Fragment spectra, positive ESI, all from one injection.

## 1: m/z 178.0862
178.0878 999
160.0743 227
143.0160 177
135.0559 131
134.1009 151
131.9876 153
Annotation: Likely formula C10H11NO2 ([M+H]+, ion C10H12NO2+). It comes off at 2.1 min.

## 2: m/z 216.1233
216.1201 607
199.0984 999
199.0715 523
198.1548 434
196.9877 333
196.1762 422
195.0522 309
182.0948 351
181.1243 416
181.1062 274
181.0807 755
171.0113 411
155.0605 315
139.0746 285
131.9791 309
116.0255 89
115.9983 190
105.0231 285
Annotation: Tentative composition C10H18NO4+. A better scan would help confirm this. It comes off at 2.3 min.

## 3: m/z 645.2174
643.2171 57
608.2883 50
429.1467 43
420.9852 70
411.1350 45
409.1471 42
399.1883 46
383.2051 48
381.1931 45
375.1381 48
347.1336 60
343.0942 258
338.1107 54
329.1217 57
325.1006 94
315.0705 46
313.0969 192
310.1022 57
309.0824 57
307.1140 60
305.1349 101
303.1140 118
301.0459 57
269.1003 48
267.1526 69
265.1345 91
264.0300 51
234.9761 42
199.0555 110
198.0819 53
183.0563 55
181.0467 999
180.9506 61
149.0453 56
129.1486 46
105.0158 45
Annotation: Tentative composition C32H37O14+. A better scan would help confirm this. Much of the strong signal is not assigned to this ion. It comes off at 2.9 min.

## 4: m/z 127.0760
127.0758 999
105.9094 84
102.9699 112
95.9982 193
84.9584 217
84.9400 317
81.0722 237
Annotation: Tentative composition C7H11O2+. The call may need more than this one scan. It comes off at 3.5 min.

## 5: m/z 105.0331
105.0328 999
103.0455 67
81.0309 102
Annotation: Tentative composition C7H5O+. Possibly formed in the source. It comes off at 3.9 min.

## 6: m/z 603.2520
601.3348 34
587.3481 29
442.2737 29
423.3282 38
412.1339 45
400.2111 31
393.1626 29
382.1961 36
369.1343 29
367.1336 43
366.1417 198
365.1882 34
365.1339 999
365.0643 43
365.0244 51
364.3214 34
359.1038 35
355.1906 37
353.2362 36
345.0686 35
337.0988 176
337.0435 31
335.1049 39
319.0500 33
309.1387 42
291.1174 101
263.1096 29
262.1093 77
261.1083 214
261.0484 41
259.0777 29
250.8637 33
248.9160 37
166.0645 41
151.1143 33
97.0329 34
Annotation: Tentative formulas, best first: C28H40N2NaO11+ (93% of fragment height). It comes off at 4.8 min.

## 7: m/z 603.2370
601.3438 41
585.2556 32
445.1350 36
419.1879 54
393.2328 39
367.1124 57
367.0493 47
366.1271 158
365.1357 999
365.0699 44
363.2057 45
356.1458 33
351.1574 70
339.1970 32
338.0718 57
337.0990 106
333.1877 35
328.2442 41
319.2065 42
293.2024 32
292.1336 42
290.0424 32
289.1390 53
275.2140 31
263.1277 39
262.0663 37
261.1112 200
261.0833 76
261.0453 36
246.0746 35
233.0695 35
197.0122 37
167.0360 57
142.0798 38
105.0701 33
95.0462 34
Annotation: Tentative formulas, best first: C26H39N2O14+ (93% of fragment height). It comes off at 5.0 min.

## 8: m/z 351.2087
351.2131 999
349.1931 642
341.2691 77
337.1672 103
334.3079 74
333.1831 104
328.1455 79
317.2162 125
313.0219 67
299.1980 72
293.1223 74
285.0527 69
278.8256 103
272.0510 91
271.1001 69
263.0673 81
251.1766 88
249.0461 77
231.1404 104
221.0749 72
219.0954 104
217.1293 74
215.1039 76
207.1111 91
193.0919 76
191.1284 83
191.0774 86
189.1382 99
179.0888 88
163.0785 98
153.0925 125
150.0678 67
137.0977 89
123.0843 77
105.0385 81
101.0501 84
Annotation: By mass alone: 137.0977 C9H13O+. Tentative formulas, best first: C19H31N2O2S+ (63% of fragment height). It comes off at 5.0 min.

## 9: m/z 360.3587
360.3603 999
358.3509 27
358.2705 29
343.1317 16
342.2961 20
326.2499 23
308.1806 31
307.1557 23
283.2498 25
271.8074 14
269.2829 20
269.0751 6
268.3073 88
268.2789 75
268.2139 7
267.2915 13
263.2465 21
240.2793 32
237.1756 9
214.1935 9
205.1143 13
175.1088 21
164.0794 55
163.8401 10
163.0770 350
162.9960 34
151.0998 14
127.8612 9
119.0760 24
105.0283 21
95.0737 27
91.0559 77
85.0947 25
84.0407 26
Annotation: Ion formula C25H46N+; adduct and structure open. A better scan would help confirm this. It comes off at 7.3 min.

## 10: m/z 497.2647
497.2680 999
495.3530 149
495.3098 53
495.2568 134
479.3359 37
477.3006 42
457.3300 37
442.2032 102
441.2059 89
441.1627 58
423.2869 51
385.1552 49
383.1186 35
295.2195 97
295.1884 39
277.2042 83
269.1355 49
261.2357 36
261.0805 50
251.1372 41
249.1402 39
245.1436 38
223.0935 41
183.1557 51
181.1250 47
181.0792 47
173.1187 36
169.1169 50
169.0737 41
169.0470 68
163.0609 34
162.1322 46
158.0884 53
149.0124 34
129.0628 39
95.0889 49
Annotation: Mass differences fit C4H8 to 441.2059. It comes off at 7.4 min.

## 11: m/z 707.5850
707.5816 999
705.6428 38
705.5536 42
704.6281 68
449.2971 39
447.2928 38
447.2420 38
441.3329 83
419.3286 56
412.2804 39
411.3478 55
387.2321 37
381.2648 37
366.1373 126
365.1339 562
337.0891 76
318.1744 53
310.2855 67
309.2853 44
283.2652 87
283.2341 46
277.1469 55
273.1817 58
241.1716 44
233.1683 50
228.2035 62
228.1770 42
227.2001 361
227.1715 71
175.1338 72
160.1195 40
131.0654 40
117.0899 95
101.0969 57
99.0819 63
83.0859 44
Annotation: By mass alone: 99.0819 C6H11O+, 83.0859 C6H11+. It comes off at 9.5 min.

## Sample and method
Source: Homo sapiens
Mass spectrometer: maXis
Extract: 80% methanol
Clinical group: deceased
Method: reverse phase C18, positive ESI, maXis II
Material: skin swab
Treatment: decomposition of donor body outdoors
Study: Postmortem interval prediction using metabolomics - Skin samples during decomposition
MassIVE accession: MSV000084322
